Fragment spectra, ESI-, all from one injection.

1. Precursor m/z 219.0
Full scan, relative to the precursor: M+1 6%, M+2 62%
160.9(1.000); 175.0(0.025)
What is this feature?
The ion is C8H5Cl2O3-. This scan alone may not settle the call. Retention 20.7 min. Collision energy 35.

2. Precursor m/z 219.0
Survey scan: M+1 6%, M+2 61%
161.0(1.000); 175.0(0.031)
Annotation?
Best ion formula, uncertain: C8H5Cl2O3-. Retention 21.7 min. Collision energy 35.

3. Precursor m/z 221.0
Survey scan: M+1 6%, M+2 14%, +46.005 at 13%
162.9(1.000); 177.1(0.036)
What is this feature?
Best ion formula, uncertain: C8H5Cl2O3-. What was isolated is the M+2 isotope of that ion. Retention 21.8 min. Collision energy 35.

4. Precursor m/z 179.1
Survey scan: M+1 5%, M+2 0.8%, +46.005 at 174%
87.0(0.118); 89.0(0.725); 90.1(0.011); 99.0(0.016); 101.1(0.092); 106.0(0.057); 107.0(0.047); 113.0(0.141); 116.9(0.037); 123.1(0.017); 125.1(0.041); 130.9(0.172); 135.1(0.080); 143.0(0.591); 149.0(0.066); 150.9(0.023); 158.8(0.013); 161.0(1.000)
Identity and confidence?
Best ion formula, uncertain: C6H11O6-. This scan alone may not settle the call. Retention 20.8 min. Collision energy 35.

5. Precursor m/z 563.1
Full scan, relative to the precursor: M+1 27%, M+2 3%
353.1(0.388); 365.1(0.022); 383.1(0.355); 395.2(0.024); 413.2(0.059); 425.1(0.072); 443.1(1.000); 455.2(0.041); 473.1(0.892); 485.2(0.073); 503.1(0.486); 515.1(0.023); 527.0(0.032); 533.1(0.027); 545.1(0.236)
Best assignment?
The ion is C26H27O14-. This scan alone may not settle the call. Retention 19.9 min. Collision energy 35.

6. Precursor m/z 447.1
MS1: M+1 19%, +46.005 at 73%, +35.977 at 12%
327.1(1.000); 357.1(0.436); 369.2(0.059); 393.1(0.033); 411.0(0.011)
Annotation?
Best ion formula, uncertain: C21H19O11-. Another ion of the same compound would help confirm this. Retention 20.9 min. Collision energy 35.

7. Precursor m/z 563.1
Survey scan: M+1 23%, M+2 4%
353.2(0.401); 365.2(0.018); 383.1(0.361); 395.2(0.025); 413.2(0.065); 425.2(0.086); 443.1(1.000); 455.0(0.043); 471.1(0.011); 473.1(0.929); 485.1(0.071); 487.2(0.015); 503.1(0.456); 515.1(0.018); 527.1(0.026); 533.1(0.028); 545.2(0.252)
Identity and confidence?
The ion is C26H27O14-. This scan alone may not settle the call. Retention 20.0 min. Collision energy 35.

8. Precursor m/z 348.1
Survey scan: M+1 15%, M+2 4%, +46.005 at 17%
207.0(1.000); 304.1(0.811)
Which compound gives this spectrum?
[M-H]- of C16H19N3O4S; a weak lead is Ampicillin, CC1(C)SC2C(NC(=O)C(N)c3ccccc3)C(=O)N2C1C(=O)O or something close to it. This scan alone may not settle the call. Retention 20.1 min. Collision energy 35.
Chance of each structure for C16H19N3O4S [M-H]-: Ampicillin, CC1(C)SC2C(NC(=O)C(N)c3ccccc3)C(=O)N2C1C(=O)O: 0.56 | CC1(C)SC2CN(NC(=O)Cc3ccccc3)C(=O)N2C1C(=O)O: 0.06 | Penicillin T, CC1(C)SC2C(NC(=O)Cc3ccc(N)cc3)C(=O)N2C1C(=O)O: 0.06 | cephradine, CC1=C(C(=O)O)N2C(=O)C(NC(=O)C(N)C3=CCC=CC3)C2SC1: 0.04 | other: 0.28

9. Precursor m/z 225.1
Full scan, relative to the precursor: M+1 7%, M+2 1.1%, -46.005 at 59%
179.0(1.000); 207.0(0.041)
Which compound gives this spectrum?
Best ion formula, uncertain: C7H13O8-. This scan alone may not settle the call. Retention 20.2 min. Collision energy 35.

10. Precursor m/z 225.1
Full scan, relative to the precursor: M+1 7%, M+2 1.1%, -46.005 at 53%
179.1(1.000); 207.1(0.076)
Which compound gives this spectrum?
Best ion formula, uncertain: C7H13O8-. Another ion of the same compound would help confirm this. Retention 20.8 min. Collision energy 35.

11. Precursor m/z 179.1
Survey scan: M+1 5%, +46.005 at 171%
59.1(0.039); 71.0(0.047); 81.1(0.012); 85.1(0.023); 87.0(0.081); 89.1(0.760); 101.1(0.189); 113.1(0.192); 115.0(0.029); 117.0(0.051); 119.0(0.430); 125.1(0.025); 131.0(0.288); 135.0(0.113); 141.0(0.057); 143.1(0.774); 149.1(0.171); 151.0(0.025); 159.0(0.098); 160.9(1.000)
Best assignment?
Best ion formula, uncertain: C6H11O6-. This scan alone may not settle the call. Retention 20.7 min. Collision energy 35.

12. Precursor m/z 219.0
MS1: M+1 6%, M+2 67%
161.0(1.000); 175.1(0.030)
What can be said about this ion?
Best ion formula, uncertain: C8H5Cl2O3-. Retention 21.9 min. Collision energy 35.

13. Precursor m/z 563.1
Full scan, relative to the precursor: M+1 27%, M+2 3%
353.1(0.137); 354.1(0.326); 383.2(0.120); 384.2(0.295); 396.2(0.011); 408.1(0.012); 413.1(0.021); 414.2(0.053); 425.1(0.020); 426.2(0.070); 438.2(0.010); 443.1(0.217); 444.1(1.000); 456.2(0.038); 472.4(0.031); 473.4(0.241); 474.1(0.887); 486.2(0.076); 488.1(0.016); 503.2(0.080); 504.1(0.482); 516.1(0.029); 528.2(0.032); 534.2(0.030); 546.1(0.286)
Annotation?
The ion is C26H27O14-. This scan alone may not settle the call. Retention 20.0 min. Collision energy 35.

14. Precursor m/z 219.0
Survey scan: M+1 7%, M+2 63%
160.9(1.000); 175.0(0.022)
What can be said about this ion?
Best ion formula, uncertain: C8H5Cl2O3-. This scan alone may not settle the call. Retention 21.7 min. Collision energy 35.

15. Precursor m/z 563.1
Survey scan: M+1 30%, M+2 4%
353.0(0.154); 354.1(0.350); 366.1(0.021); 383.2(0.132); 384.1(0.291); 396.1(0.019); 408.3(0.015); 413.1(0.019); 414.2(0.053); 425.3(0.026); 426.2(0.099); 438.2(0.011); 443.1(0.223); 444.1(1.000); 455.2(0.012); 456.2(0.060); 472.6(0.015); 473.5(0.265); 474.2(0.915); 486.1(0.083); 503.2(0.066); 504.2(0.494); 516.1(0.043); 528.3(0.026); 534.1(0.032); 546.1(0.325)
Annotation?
The ion is C26H27O14-. This scan alone may not settle the call. Retention 19.9 min. Collision energy 35.

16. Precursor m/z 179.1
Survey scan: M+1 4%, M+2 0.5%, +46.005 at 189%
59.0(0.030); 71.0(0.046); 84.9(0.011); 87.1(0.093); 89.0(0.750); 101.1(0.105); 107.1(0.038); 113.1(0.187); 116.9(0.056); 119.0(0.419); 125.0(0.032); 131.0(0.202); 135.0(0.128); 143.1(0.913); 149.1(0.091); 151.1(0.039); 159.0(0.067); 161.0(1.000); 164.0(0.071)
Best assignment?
Best ion formula, uncertain: C6H11O6-. This scan alone may not settle the call. Retention 20.6 min. Collision energy 35.

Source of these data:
Listed for the study as a whole: Jatropha curcas, blank sample
Instrument: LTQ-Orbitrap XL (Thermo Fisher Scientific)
Sample: organism: Jatropha curcas; dev stage: stage 4; tissue: fruit; isolate: KDRI2022_SE15_JC0004
Project: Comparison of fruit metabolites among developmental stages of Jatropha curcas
